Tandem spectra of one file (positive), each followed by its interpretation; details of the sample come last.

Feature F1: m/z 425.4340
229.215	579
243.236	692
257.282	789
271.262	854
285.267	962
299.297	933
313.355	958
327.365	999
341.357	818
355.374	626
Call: Likely formula C28H56O2 ([M+H]+, ion C28H57O2+). Some main peaks are unassigned, so the spectrum may be mixed. It comes off at 24.1 min.

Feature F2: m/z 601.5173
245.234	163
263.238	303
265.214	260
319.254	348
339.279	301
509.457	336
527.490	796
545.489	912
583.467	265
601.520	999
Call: Tentative composition C39H69O4+. It comes off at 22.3 min.

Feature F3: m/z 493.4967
95.085	121	C7H11+
97.101	102	C7H13+
109.101	104	C8H13+
111.117	61	C8H15+
123.117	72	C9H15+
137.133	39	C10H17+
139.112	38	C9H15O+
439.451	508	C29H59O2+ (loss of C4H6)
440.454	110
493.498	999	C33H65O2+ precursor
Call: Tentative composition C33H65O2+. This scan alone may not settle the call. It comes off at 24.6 min.

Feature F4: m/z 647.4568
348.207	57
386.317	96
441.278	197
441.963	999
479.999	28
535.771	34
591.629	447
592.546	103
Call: Ion formula C42H64O3P+; adduct and structure open. This scan alone may not settle the call. Some main peaks are unassigned, so the spectrum may be mixed. It comes off at 24.5 min.

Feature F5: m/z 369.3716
95.085	211	C7H11+
97.101	260	C7H13+
103.075	445	C5H11O2+
117.091	194	C6H13O2+
121.101	184	C9H13+
125.096	178	C8H13O+
135.117	245	C10H15+
139.112	199	C9H15O+
149.132	215	C11H17+
369.375	999	C24H49O2+ precursor
Call: Tentative composition C24H49O2+. Class: Fatty Acyls. It comes off at 21.5 min.

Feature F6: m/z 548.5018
107.049	999	C7H7O+
149.060	592	C9H9O2+
163.111	130	C11H15O+
167.070	99	C9H11O3+
205.121	47	C13H17O2+
219.174	37
Call: Likely Irganox 1076, CCCCCCCCCCCCCCCCCCOC(=O)CCc1cc(C(C)(C)C)c(O)c(C(C)(C)C)c1 or a close isomer (C35H62O3, [M+NH4]+). Class: Fatty Acyls. It comes off at 23.2 min.
Chance of each structure for C35H62O3 [M+NH4]+: Irganox 1076, CCCCCCCCCCCCCCCCCCOC(=O)CCc1cc(C(C)(C)C)c(O)c(C(C)(C)C)c1 81%; other 19%

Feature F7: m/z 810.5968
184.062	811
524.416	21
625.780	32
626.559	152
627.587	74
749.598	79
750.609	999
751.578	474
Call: Tentative composition C46H85NO8P+. This scan alone may not settle the call. It comes off at 20.7 min.

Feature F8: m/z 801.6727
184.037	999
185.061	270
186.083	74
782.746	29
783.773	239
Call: Likely the lipid SM 41:2;O2 (C46H91N2O6P, [M+H]+). What was isolated is the M+2 isotope of that ion. It comes off at 22.7 min.

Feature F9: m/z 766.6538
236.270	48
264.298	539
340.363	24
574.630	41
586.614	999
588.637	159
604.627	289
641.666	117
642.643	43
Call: Ion formula C46H88NO7+; adduct and structure open. This scan alone may not settle the call. It comes off at 23.4 min.

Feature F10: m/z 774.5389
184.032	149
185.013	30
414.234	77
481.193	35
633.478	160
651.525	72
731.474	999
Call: Tentative composition C43H78NNaO7P+. This scan alone may not settle the call. Some main peaks are unassigned, so the spectrum may be mixed. It comes off at 21.7 min.

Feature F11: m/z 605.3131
215.136	106
223.034	89
241.082	122
243.165	65
271.198	423
279.091	420	C11H21O4P2+
297.102	135	C11H23O5P2+
335.116	999	C14H25O5P2+
493.129	211
549.228	637
Call: Likely Bis (2,4-di-tert-butylphenyl) pentaerythritol diphosphite, CC(C)(C)c1ccc(OP2OCC3(CO2)COP(Oc2ccc(C(C)(C)C)cc2C(C)(C)C)OC3)c(C(C)(C)C)c1 (C33H50O6P2, [M+H]+). Class: Benzene and substituted derivatives. This scan alone may not settle the call. It comes off at 20.2 min.
Chance of each structure for C33H50O6P2 [M+H]+: Bis (2,4-di-tert-butylphenyl) pentaerythritol diphosphite, CC(C)(C)c1ccc(OP2OCC3(CO2)COP(Oc2ccc(C(C)(C)C)cc2C(C)(C)C)OC3)c(C(C)(C)C)c1 73%; other 27%

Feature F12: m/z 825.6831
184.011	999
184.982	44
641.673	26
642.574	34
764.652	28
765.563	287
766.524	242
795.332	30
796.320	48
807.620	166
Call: Tentative composition C48H94N2O6P+. This scan alone may not settle the call. It comes off at 22.4 min.

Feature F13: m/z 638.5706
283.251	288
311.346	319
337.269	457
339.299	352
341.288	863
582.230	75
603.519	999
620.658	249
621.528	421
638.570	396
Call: Tentative composition C39H76NO5+. Some main peaks are unassigned, so the spectrum may be mixed. It comes off at 23.4 min.

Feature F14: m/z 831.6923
116.111	21
184.073	999	C5H15NO4P+
285.171	24
331.124	22
650.244	23
650.623	24
749.807	20
751.540	20
Call: Likely formula C47H95N2O7P ([M+H]+, ion C47H96N2O7P+). It comes off at 22.4 min.

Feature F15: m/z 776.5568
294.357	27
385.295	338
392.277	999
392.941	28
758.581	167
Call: Tentative composition C45H79NO7P+. This scan alone may not settle the call. It comes off at 21.3 min.

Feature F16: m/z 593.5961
309.327	231	C20H41N2+
310.311	999	C20H40NO+
311.314	200
327.337	398	C20H43N2O+
328.340	83
Call: Likely CCCCCCCCCCCCCCCCCC(=O)NCCNC(=O)CCCCCCCCCCCCCCCCC or a close isomer (C38H76N2O2, [M+H]+). Class: Fatty Acyls. It comes off at 23.7 min.
Chance of each structure for C38H76N2O2 [M+H]+: CCCCCCCCCCCCCCCCCC(=O)NCCNC(=O)CCCCCCCCCCCCCCCCC 75%; other 25%

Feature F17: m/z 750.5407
184.133	41	C10H18NO2+
294.341	22
359.299	271
390.448	21
392.304	999
393.033	21
609.562	39
625.589	51
626.590	31
732.586	152
Call: Ion formula C43H77NO7P+; adduct and structure open. Class: Glycerophospholipids. This scan alone may not settle the call. It comes off at 20.6 min.

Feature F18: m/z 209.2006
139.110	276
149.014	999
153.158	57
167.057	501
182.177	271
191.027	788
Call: Ion formula C13H25N2+; adduct and structure open. This scan alone may not settle the call. Some main peaks are unassigned, so the spectrum may be mixed. It comes off at 24.7 min.

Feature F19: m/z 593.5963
236.237	21
237.241	25
309.326	230	C20H41N2+
310.310	999	C20H40NO+
327.337	314	C20H43N2O+
Call: Likely CCCCCCCCCCCCCCCCCC(=O)NCCNC(=O)CCCCCCCCCCCCCCCCC or a close isomer (C38H76N2O2, [M+H]+). Class: Fatty Acyls. It comes off at 23.9 min.
Chance of each structure for C38H76N2O2 [M+H]+: CCCCCCCCCCCCCCCCCC(=O)NCCNC(=O)CCCCCCCCCCCCCCCCC 75%; other 25%

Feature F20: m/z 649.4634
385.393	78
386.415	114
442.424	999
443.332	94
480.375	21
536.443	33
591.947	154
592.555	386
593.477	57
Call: Tentative composition C42H64O3P+. What was isolated is the M+2 isotope of that ion. It comes off at 24.5 min.

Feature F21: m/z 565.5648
281.296	265	C18H37N2+
282.280	999	C18H36NO+
283.283	184
299.306	457	C18H39N2O+
300.310	84
309.327	257	C20H41N2+
310.310	947	C20H40NO+
311.314	198
327.337	478	C20H43N2O+
328.341	98
Call: Likely N-[2-(hexadecanoylamino)ethyl]octadecanamide, CCCCCCCCCCCCCCCCCC(=O)NCCNC(=O)CCCCCCCCCCCCCCC or a close isomer (C36H72N2O2, [M+H]+). It comes off at 22.6 min.
Chance of each structure for C36H72N2O2 [M+H]+: N-[2-(hexadecanoylamino)ethyl]octadecanamide, CCCCCCCCCCCCCCCCCC(=O)NCCNC(=O)CCCCCCCCCCCCCCC 73%; other 27%

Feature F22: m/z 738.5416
280.298	20
361.288	281	C27H37+
378.268	999
378.923	24
597.544	30
720.577	145
Call: Ion formula C42H77NO7P+; adduct and structure open. Class: Glycerophospholipids. This scan alone may not settle the call. It comes off at 20.9 min.

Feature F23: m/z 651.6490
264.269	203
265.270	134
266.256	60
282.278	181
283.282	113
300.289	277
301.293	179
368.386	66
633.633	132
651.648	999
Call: Reads as inorganic or metal-containing ion. This scan alone may not settle the call. It comes off at 23.7 min.

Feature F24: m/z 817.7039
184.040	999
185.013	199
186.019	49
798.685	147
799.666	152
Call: Tentative composition C47H96N2O6P+. What was isolated is the M+2 isotope of that ion. It comes off at 24.0 min.

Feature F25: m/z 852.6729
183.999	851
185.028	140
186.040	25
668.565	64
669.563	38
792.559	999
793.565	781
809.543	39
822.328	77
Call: Tentative composition C50H93NO7P+. What was isolated is the M+2 isotope of that ion. It comes off at 22.8 min.

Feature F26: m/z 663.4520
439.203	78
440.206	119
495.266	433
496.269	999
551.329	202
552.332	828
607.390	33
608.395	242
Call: Likely Tris(2,4-di-tert-butylphenyl)phosphate, CC(C)(C)c1ccc(OP(=O)(Oc2ccc(C(C)(C)C)cc2C(C)(C)C)Oc2ccc(C(C)(C)C)cc2C(C)(C)C)c(C(C)(C)C)c1 (C42H63O4P, [M+H]+). It comes off at 20.9 min.

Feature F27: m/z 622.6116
121.101	207	C9H13+
139.112	374	C9H15O+
140.115	154
185.117	508	C10H17O3+
186.121	133
203.127	125
282.279	419	C18H36NO+
300.289	999	C18H38NO2+
338.340	151	C22H44NO+
367.358	113
Call: Ion formula C40H80NO3+; adduct and structure open. It comes off at 24.4 min.
Chance of each structure for C40H79NO3 [M+H]+: N-docosanoyl-3-ketodihydrosphingosine, CCCCCCCCCCCCCCCCCCCCCC(=O)NC(CO)C(=O)CCCCCCCCCCCCCCC 19%; other 81%

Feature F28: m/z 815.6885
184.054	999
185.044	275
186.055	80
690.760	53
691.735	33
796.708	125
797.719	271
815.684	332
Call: Tentative composition C47H94N2O6P+. What was isolated is the M+2 isotope of that ion. It comes off at 22.8 min.

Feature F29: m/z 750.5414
359.307	23
361.287	261	C20H42O3P+
364.282	78
387.307	39
390.289	999
390.894	25
392.273	91
609.554	28
732.604	173
Call: Tentative composition C43H77NO7P+. It comes off at 20.3 min.

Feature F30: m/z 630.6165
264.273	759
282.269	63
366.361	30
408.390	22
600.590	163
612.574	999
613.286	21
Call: Ion formula C42H80NO2+; adduct and structure open. Another ion of the same compound would help confirm this. Some main peaks are unassigned, so the spectrum may be mixed. It comes off at 24.3 min.

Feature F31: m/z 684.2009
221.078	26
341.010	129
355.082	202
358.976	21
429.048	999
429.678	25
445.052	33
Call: Reads as siloxane background ion. This scan alone may not settle the call. It comes off at 21.6 min.

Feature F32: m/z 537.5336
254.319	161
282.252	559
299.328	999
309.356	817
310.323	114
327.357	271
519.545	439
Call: Ion formula C34H69N2O2+; adduct and structure open. This scan alone may not settle the call. Some main peaks are unassigned, so the spectrum may be mixed. It comes off at 21.2 min.

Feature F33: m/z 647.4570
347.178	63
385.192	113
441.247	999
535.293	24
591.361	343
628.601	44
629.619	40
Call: Ion formula C42H64O3P+; adduct and structure open. This scan alone may not settle the call. It comes off at 24.6 min.

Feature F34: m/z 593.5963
237.224	25
309.350	999	C22H45+
310.276	193
327.355	310
574.602	114
575.588	147	C38H75N2O+ (loss of H2O)
Call: Likely formula C38H76N2O2 ([M+H]+, ion C38H77N2O2+). This scan alone may not settle the call. It comes off at 23.9 min.
Chance of each structure for C38H76N2O2 [M+H]+: CCCCCCCCCCCCCCCCCC(=O)NCCNC(=O)CCCCCCCCCCCCCCCCC 33%; other 67%

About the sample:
Species: Homo sapiens
Material: plasma
Extract: modified Folch chloroform/methanol
Method: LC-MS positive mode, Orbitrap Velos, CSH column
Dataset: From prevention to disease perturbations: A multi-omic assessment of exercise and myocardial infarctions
